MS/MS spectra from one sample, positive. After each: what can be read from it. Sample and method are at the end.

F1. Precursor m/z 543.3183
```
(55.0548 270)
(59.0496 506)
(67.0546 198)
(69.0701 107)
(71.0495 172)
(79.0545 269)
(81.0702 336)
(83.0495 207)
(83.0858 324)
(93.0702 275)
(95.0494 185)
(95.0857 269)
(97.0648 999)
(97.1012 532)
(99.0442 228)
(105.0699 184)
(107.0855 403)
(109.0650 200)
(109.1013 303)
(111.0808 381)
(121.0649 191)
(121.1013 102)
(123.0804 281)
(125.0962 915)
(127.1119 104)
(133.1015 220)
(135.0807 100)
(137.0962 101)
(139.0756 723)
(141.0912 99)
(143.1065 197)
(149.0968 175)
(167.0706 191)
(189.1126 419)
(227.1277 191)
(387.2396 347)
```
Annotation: By mass alone: 149.0968 C10H13O+, 143.1065 C8H15O2+, 141.0912 C8H13O2+, 137.0962 C9H13O+, 135.0807 C9H11O+, 127.1119 C8H15O+, 123.0804 C8H11O+, 121.0649 C8H9O+, 111.0808 C7H11O+, 109.1013 C8H13+, 109.0650 C7H9O+, 107.0855 C8H11+, 105.0699 C8H9+, 99.0442 C5H7O2+, 97.1012 C7H13+, 97.0648 C6H9O+, 95.0857 C7H11+, 95.0494 C6H7O+, 93.0702 C7H9+, 83.0858 C6H11+, 83.0495 C5H7O+, 81.0702 C6H9+, 79.0545 C6H7+, 71.0495 C4H7O+, 69.0701 C5H9+, 67.0546 C5H7+, 59.0496 C3H7O+, 55.0548 C4H7+. Formula candidates: C28H47O10+ 0.23; C27H48N2O7P+ 0.11. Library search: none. Retention 290 s.

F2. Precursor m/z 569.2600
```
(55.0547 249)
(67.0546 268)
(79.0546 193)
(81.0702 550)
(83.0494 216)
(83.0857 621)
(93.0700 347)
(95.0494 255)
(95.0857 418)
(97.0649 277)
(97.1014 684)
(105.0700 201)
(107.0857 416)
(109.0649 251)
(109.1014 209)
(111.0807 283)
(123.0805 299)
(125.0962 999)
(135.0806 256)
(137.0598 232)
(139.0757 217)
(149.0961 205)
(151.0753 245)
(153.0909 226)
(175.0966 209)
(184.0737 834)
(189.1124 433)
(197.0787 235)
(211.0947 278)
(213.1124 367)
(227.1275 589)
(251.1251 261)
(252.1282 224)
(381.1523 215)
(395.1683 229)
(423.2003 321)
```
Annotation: Formula candidates: C28H41O12+ 0.64. Top candidate: [M+H]+ of C28H40O12. If C28H41O12+: main product ions: 423.2003 C22H31O8+, 227.1275 C12H19O4+, 213.1124 C11H17O4+, 189.1124 C9H17O4+, 175.0966 C8H15O4+, 153.0909 C9H13O2+, 151.0753 C9H11O2+, 149.0961 C10H13O+, 139.0757 C8H11O2+, 137.0598 C8H9O2+, 135.0806 C9H11O+, 123.0805 C8H11O+, 111.0807 C7H11O+, 109.1014 C8H13+, 109.0649 C7H9O+, 107.0857 C8H11+, 105.0700 C8H9+, 97.1014 C7H13+, 97.0649 C6H9O+, 95.0857 C7H11+, 95.0494 C6H7O+, 93.0700 C7H9+, 83.0857 C6H11+, 83.0494 C5H7O+, 81.0702 C6H9+, 79.0546 C6H7+, 67.0546 C5H7+, 55.0547 C4H7+. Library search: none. Retention 291 s.

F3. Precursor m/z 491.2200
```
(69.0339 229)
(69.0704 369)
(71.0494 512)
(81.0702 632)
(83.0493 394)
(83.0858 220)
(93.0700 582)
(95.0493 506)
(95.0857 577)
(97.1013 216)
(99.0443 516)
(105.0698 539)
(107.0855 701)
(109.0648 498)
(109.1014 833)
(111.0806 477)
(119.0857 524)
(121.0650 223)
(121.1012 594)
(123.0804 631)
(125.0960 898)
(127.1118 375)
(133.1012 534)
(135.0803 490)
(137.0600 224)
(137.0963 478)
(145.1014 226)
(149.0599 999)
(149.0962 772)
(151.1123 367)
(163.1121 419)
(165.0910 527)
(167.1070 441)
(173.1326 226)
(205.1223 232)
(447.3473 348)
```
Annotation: By mass alone: 173.1326 C13H17+, 163.1121 C11H15O+, 151.1123 C10H15O+, 149.0962 C10H13O+, 145.1014 C11H13+, 137.0963 C9H13O+, 135.0803 C9H11O+, 127.1118 C8H15O+, 123.0804 C8H11O+, 121.0650 C8H9O+, 119.0857 C9H11+, 111.0806 C7H11O+, 109.1014 C8H13+, 109.0648 C7H9O+, 107.0855 C8H11+, 105.0698 C8H9+, 99.0443 C5H7O2+, 97.1013 C7H13+, 95.0857 C7H11+, 95.0493 C6H7O+, 93.0700 C7H9+, 83.0858 C6H11+, 83.0493 C5H7O+, 81.0702 C6H9+, 71.0494 C4H7O+, 69.0704 C5H9+, 69.0339 C4H5O+. Formula candidates: C33H31O4+ 0.19. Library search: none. Retention 291 s.

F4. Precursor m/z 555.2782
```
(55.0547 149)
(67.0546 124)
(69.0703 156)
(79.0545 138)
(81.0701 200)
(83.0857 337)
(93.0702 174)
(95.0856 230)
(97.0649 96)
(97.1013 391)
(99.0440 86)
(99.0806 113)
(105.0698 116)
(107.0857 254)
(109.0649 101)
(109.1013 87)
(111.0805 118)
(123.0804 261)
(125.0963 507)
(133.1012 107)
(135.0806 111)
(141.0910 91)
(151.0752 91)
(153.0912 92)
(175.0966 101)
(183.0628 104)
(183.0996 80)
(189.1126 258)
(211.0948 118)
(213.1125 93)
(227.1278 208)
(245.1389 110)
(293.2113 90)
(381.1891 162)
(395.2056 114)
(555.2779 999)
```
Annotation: By mass alone: 141.0910 C8H13O2+, 135.0806 C9H11O+, 123.0804 C8H11O+, 111.0805 C7H11O+, 109.1013 C8H13+, 109.0649 C7H9O+, 107.0857 C8H11+, 105.0698 C8H9+, 99.0806 C6H11O+, 99.0440 C5H7O2+, 97.1013 C7H13+, 97.0649 C6H9O+, 95.0856 C7H11+, 93.0702 C7H9+, 83.0857 C6H11+, 81.0701 C6H9+, 79.0545 C6H7+, 69.0703 C5H9+, 67.0546 C5H7+, 55.0547 C4H7+. Formula candidates: C26H44NaO11+ 0.17. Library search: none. Retention 292 s.

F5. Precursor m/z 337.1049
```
(67.0545 65) <C5H7+>
(69.0700 65) <C5H9+>
(71.0856 73) <C5H11+>
(79.0542 52) <C6H7+>
(81.0702 132) <C6H9+>
(83.0854 72) <C6H11+>
(93.0701 101) <C7H9+>
(95.0491 57) <C6H7O+>
(95.0856 110) <C7H11+>
(97.0648 71) <C6H9O+>
(99.0801 59) <C6H11O+>
(105.0697 64) <C8H9+>
(107.0855 115) <C8H11+>
(109.0649 131) <C7H9O+>
(109.1015 94) <C8H13+>
(111.0801 55) <C7H11O+>
(119.0855 55) <C9H11+>
(121.1010 65)
(123.0801 61) <C8H11O+>
(125.0596 50) <C7H9O2+>
(125.0962 97)
(133.1008 59)
(135.0802 53) <C9H11O+>
(135.1165 56) <C10H15+>
(137.0596 79) <C8H9O2+>
(137.0961 62) <C9H13O+>
(145.1008 63) <C11H13+ (C7H5NaO5 lost)>
(147.1163 55) <C11H15+ (C7H3NaO5 lost)>
(149.0961 75) <C10H13O+ (C8H5NaO4 lost)>
(165.0891 62)
(291.1946 90)
(301.1792 73)
(318.2065 67)
(318.2425 67)
(319.1892 97)
(337.1049 999) <C18H18NaO5+ precursor>
```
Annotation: Best ion formula, uncertain: C18H18NaO5+. The call may need more than this one scan. (p = 0.66). Retention 292 s.

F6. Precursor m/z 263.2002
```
(55.0548 102) <C4H7+>
(67.0546 222) <C5H7+ (C12H20O2 lost)>
(69.0703 105) <C5H9+ (C12H18O2 lost)>
(79.0545 253) <C6H7+ (C11H20O2 lost)>
(81.0700 286) <C6H9+ (C11H18O2 lost)>
(83.0858 115) <C6H11+ (C11H16O2 lost)>
(91.0542 99) <C7H7+ (C10H20O2 lost)>
(93.0700 508) <C7H9+ (C10H18O2 lost)>
(95.0491 136) <C6H7O+ (C11H20O lost)>
(95.0856 256) <C7H11+ (C10H16O2 lost)>
(97.1011 83) <C7H13+ (C10H14O2 lost)>
(99.0442 142) <C5H7O2+ (C12H20 lost)>
(105.0333 117) <C7H5O+ (C10H22O lost)>
(105.0699 144) <C8H9+ (C9H18O2 lost)>
(107.0856 342) <C8H11+ (C9H16O2 lost)>
(109.0648 85) <C7H9O+ (C10H18O lost)>
(109.1014 90) <C8H13+ (C9H14O2 lost)>
(119.0856 185) <C9H11+ (C8H16O2 lost)>
(121.1013 818)
(125.0961 99)
(133.0651 118) <C9H9O+ (C8H18O lost)>
(133.1013 192)
(135.0810 98) <C9H11O+ (C8H16O lost)>
(135.1168 476) <C10H15+ (C7H12O2 lost)>
(137.0960 95) <C9H13O+ (C8H14O lost)>
(145.1011 102) <C11H13+ (C6H14O2 lost)>
(147.1170 164) <C11H15+ (C6H12O2 lost)>
(149.0964 114) <C10H13O+ (C7H14O lost)>
(149.1327 130) <C11H17+ (C6H10O2 lost)>
(151.0754 149) <C9H11O2+ (C8H16 lost)>
(159.1173 92) <C12H15+ (C5H12O2 lost)>
(163.1120 287) <C11H15O+ (C6H12O lost)>
(193.0860 165)
(245.1545 109)
(245.1896 130) <C17H25O+ (H2O lost)>
(263.2008 999) <C17H27O2+ precursor>
```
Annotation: A weak lead: FA 17:3;O, C17H28O3, [M+H-H2O]+. (p = 0.55). Retention 292 s.

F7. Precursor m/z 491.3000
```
(55.0546 128) <C4H7+>
(67.0545 133) <C5H7+>
(69.0702 157) <C5H9+>
(71.0495 314) <C4H7O+>
(81.0702 426) <C6H9+>
(91.0543 129) <C7H7+>
(93.0702 429) <C7H9+>
(95.0492 394) <C6H7O+>
(95.0854 460) <C7H11+>
(97.1016 248) <C7H13+>
(99.0441 456) <C5H7O2+>
(105.0696 136) <C8H9+>
(107.0855 663) <C8H11+>
(109.0647 367) <C7H9O+>
(109.1014 364) <C8H13+>
(111.0806 281) <C7H11O+>
(119.0857 397) <C9H11+>
(121.0649 129) <C8H9O+>
(121.1012 379)
(123.0804 362) <C8H11O+>
(125.0960 446)
(127.1118 402) <C8H15O+>
(133.1016 279)
(135.0807 273) <C9H11O+>
(135.1171 291) <C10H15+>
(137.0958 138) <C9H13O+>
(145.1013 233) <C11H13+>
(147.1169 160) <C11H15+>
(149.0600 999) <C9H9O2+>
(149.0961 374) <C10H13O+>
(153.0916 253) <C9H13O2+>
(159.1173 137) <C12H15+>
(163.1119 301) <C11H15O+>
(205.1226 250) <C13H17O2+>
(249.1470 153)
(491.3011 407) <C28H43O7+ precursor>
```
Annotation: Best ion formula, uncertain: C28H43O7+. The call may need more than this one scan. (p = 0.53). Retention 292 s.

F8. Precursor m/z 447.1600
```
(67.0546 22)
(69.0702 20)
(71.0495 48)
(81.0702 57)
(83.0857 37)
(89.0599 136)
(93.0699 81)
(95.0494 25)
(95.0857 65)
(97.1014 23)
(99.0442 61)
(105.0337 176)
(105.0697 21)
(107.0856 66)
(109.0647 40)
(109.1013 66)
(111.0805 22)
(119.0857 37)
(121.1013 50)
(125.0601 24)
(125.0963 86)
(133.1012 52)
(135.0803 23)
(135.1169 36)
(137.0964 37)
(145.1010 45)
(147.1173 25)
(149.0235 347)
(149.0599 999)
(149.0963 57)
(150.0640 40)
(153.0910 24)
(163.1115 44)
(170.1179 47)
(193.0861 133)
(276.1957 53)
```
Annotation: Formula candidates: C18H27N2O11+ 0.59; C24H29Cl2N2O2+ 0.24; C30H23O4+ 0.12. Top candidate: [M+H]+ of C18H26N2O11. If C18H27N2O11+: peaks explained: 193.0861 C11H13O3+, 170.1179 C9H16NO2+, 163.1115 C11H15O+, 149.0963 C10H13O+, 149.0599 C9H9O2+, 149.0235 C8H5O3+, 145.1010 C11H13+, 109.1013 C8H13+, 107.0856 C8H11+, 105.0337 C7H5O+, 99.0442 C5H7O2+, 95.0857 C7H11+, 93.0699 C7H9+, 89.0599 C4H9O2+, 81.0702 C6H9+, 71.0495 C4H7O+. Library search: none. Retention 293 s.

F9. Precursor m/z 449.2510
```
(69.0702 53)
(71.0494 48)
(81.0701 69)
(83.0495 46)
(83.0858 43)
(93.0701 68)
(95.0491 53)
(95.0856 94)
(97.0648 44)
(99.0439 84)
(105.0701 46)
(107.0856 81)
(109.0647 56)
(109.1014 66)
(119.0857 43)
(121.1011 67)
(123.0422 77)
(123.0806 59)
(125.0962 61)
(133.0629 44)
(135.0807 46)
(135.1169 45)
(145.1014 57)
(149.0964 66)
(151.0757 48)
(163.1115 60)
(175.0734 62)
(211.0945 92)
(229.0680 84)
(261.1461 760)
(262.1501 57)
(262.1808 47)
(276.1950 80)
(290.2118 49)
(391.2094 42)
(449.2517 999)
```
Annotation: By mass alone: 149.0964 C10H13O+, 145.1014 C11H13+, 135.1169 C10H15+, 135.0807 C9H11O+, 123.0806 C8H11O+, 119.0857 C9H11+, 109.1014 C8H13+, 109.0647 C7H9O+, 107.0856 C8H11+, 105.0701 C8H9+, 99.0439 C5H7O2+, 97.0648 C6H9O+, 95.0856 C7H11+, 95.0491 C6H7O+, 93.0701 C7H9+, 83.0858 C6H11+, 83.0495 C5H7O+, 81.0701 C6H9+, 71.0494 C4H7O+, 69.0702 C5H9+. Formula candidates: C23H38NaO7+ 0.19. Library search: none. Retention 295 s.

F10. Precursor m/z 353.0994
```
(55.0547 40) <C4H7+>
(57.0705 53) <C4H9+>
(67.0546 77) <C5H7+>
(69.0701 39) <C5H9+>
(71.0859 30) <C5H11+>
(79.0544 40) <C6H7+>
(81.0701 117) <C6H9+>
(83.0856 44) <C6H11+>
(93.0699 85) <C7H9+>
(95.0493 25) <C6H7O+>
(95.0856 107) <C7H11+>
(97.1012 26) <C7H13+>
(99.0805 31) <C6H11O+>
(105.0700 38) <C8H9+>
(107.0856 89) <C8H11+>
(109.0648 27) <C7H9O+>
(109.1013 88) <C8H13+>
(111.0804 45) <C7H11O+>
(119.0855 37) <C9H11+>
(121.1013 91)
(123.0804 33) <C8H11O+>
(123.1168 29)
(125.0961 31)
(127.1117 47)
(131.0854 37) <C10H11+>
(133.1013 45)
(135.1167 62) <C10H15+>
(145.1012 34) <C11H13+>
(149.1330 48)
(159.1166 26) <C12H15+ (C6H3NaO6 lost)>
(163.1481 29)
(173.1325 24)
(243.2119 45)
(261.2209 72)
(317.2125 27)
(353.1002 999) <C18H18NaO6+ precursor>
```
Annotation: Best ion formula, uncertain: C18H18NaO6+. (p = 0.63). Retention 295 s.

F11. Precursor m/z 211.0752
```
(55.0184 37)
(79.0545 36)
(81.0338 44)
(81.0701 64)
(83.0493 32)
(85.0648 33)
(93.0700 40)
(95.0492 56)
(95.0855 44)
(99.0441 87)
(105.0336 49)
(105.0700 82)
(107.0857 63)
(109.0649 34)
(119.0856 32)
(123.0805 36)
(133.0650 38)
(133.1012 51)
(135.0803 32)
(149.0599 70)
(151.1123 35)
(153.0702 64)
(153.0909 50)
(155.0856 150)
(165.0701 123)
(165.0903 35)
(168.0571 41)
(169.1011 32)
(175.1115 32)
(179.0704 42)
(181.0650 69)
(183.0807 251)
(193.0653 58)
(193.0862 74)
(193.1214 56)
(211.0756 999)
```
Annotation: Composition C14H11O2+; not identified further. Retention 295 s.

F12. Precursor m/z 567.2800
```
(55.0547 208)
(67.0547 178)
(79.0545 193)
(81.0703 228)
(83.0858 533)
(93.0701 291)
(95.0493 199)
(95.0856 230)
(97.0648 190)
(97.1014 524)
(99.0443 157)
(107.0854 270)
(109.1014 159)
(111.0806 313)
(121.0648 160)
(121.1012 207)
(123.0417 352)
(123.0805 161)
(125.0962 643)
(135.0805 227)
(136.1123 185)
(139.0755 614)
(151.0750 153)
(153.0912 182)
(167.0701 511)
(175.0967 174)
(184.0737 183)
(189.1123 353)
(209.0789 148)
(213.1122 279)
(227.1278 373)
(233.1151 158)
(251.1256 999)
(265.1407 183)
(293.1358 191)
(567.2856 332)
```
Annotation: By mass alone: 136.1123 C9H14N+, 135.0805 C9H11O+, 123.0805 C8H11O+, 121.0648 C8H9O+, 111.0806 C7H11O+, 109.1014 C8H13+, 107.0854 C8H11+, 99.0443 C5H7O2+, 97.1014 C7H13+, 97.0648 C6H9O+, 95.0856 C7H11+, 95.0493 C6H7O+, 93.0701 C7H9+, 83.0858 C6H11+, 81.0703 C6H9+, 79.0545 C6H7+, 67.0547 C5H7+, 55.0547 C4H7+. No confident formula. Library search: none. Retention 296 s.

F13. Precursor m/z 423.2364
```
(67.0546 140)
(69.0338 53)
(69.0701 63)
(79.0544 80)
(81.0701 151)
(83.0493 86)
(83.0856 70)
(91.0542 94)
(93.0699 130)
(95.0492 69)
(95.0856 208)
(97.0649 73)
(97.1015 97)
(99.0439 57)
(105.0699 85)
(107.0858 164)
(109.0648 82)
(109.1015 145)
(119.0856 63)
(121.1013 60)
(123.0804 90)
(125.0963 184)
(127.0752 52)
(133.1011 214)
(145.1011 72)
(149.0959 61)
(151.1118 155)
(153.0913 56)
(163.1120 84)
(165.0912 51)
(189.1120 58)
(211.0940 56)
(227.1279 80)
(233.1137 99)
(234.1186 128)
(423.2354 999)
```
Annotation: By mass alone: 163.1120 C11H15O+, 151.1118 C10H15O+, 149.0959 C10H13O+, 145.1011 C11H13+, 127.0752 C7H11O2+, 123.0804 C8H11O+, 119.0856 C9H11+, 109.1015 C8H13+, 109.0648 C7H9O+, 107.0858 C8H11+, 105.0699 C8H9+, 99.0439 C5H7O2+, 97.1015 C7H13+, 97.0649 C6H9O+, 95.0856 C7H11+, 95.0492 C6H7O+, 93.0699 C7H9+, 91.0542 C7H7+, 83.0856 C6H11+, 83.0493 C5H7O+, 81.0701 C6H9+, 79.0544 C6H7+, 69.0701 C5H9+, 69.0338 C4H5O+, 67.0546 C5H7+. Formula candidates: C23H35O7+ 0.32. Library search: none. Retention 296 s.

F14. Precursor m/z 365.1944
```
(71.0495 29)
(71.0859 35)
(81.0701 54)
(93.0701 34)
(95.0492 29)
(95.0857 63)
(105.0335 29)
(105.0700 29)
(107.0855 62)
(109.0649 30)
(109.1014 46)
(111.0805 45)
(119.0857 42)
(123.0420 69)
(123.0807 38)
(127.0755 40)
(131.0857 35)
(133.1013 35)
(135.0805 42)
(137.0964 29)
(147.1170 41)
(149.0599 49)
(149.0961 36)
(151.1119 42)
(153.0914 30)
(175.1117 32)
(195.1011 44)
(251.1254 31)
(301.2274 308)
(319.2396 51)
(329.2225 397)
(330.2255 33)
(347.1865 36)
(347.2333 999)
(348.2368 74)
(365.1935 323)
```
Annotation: Best ion formula, uncertain: C18H30NaO6+. The call may need more than this one scan. Some main peaks are unassigned, so the spectrum may be mixed. Retention 297 s.

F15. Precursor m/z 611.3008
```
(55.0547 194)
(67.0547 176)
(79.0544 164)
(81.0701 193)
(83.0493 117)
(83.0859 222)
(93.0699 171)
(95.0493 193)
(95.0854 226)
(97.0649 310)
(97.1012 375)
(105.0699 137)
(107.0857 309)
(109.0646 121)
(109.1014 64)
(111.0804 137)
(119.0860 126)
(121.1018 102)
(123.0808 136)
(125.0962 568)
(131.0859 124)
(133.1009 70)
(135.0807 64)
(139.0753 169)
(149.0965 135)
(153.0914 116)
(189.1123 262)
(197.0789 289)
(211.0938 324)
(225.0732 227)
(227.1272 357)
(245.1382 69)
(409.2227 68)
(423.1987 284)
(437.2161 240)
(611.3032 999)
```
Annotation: By mass alone: 153.0914 C9H13O2+, 149.0965 C10H13O+, 135.0807 C9H11O+, 131.0859 C10H11+, 123.0808 C8H11O+, 119.0860 C9H11+, 111.0804 C7H11O+, 109.1014 C8H13+, 109.0646 C7H9O+, 107.0857 C8H11+, 105.0699 C8H9+, 97.1012 C7H13+, 97.0649 C6H9O+, 95.0854 C7H11+, 95.0493 C6H7O+, 93.0699 C7H9+, 83.0859 C6H11+, 83.0493 C5H7O+, 81.0701 C6H9+, 79.0544 C6H7+, 67.0547 C5H7+, 55.0547 C4H7+. Formula candidates: C33H48NaO7S+ 0.27. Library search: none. Retention 297 s.

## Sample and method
Organism or sample type: Homo sapiens
Instrument: Q Exactive
Swab type: S3
Extract: 90% methanol
Material: feces
Method: C18 RP-UHPLC Q Exactive positive
Study: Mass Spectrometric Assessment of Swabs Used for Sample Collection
